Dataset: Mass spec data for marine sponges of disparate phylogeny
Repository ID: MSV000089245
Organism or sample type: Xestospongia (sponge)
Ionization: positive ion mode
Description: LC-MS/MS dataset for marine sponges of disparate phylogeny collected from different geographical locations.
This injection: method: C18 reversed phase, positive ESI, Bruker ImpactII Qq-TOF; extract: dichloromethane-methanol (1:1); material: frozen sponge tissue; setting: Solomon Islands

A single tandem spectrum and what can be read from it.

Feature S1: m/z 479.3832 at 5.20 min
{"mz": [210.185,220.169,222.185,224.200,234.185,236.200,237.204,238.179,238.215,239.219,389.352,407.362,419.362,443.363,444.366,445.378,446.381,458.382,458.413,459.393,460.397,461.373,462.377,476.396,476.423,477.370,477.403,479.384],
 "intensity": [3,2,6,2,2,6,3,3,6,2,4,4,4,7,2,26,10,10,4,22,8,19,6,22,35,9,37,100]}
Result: C28H51N2O4+; most likely C28H50N2O4 as [M+H]+. No structure assigned.
